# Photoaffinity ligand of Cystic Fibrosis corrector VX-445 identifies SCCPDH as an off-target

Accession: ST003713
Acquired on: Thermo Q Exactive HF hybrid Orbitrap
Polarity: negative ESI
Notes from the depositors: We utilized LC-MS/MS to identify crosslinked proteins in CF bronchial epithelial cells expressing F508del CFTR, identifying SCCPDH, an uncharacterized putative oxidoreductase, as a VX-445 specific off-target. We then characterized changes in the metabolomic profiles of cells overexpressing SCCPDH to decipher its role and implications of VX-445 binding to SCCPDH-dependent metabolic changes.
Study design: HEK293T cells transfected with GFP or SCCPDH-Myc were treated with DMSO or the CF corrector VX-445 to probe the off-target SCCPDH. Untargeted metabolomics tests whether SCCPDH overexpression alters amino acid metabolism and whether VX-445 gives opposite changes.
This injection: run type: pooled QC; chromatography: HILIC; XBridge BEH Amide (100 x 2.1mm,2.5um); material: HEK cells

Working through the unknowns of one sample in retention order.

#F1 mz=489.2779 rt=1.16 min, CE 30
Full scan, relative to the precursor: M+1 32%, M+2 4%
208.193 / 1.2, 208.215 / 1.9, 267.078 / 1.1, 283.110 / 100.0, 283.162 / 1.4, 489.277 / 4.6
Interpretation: Candidate ion formulas, none certain: C27H41N2O4S- (score 0.11, explains 91%).

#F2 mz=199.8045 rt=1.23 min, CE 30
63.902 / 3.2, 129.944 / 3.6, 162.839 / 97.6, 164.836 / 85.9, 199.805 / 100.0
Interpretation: Likely inorganic or metal-containing ion. (p = 0.65)

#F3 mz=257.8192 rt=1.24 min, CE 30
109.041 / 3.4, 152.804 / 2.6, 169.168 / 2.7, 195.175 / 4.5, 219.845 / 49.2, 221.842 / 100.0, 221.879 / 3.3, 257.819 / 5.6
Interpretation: Likely inorganic or metal-containing ion. (p = 0.65)

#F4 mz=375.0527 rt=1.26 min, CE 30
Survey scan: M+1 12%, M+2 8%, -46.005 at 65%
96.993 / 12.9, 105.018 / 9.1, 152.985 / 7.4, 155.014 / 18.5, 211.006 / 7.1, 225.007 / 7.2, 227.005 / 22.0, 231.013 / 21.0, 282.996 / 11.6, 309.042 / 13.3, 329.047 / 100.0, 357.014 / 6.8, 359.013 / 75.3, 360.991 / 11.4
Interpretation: Mass differences fit CH2O2 to 329.047.

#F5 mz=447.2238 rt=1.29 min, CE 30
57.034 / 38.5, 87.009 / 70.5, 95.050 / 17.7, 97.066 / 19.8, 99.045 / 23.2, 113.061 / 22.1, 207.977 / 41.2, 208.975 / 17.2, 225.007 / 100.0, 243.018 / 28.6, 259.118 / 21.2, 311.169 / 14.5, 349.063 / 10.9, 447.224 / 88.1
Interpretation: No confident match or formula. The spectrum may be mixed.

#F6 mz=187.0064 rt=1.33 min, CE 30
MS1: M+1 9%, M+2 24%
59.014 / 11.2 C2H3O2- loss of C5H4O2S, 68.996 / 3.8, 79.957 / 33.0, 80.965 / 7.1 HO3S- loss of C7H6O, 92.996 / 5.1, 99.925 / 5.3, 107.050 / 100.0 C7H7O- loss of SO3, 111.123 / 3.2, 116.995 / 20.9, 125.097 / 7.2, 141.128 / 8.2, 147.006 / 3.7, 166.991 / 16.5, 187.007 / 70.7 precursor
Interpretation: Likely formula C7H8O4S ([M-H]-, ion C7H7O4S-). Class: Organic sulfuric acids and derivatives. A better scan would help confirm this. (p = 0.93).
Candidates for C7H8O4S [M-H]-, with the chance of each: o-cresol sulfate, Cc1ccccc1OS(=O)(=O)O 0.09 | p-Cresol sulfate, Cc1ccc(OS(=O)(=O)O)cc1 0.08 | (3-methylphenyl) hydrogen sulfate, Cc1cccc(OS(=O)(=O)O)c1 0.04 | not listed 0.79

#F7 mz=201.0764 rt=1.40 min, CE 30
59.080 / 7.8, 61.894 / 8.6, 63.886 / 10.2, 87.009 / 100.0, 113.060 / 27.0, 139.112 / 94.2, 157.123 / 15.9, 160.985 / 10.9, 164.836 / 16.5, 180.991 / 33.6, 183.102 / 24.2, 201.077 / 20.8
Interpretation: Ion formula C9H13O5-; adduct and structure open. A better scan would help confirm this. The spectrum may be mixed.

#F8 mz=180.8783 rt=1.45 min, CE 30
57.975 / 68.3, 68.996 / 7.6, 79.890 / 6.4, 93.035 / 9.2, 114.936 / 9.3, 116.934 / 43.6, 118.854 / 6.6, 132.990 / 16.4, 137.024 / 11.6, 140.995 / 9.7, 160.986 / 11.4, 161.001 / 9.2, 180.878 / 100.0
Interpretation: Likely inorganic or metal-containing ion. (p = 0.80)
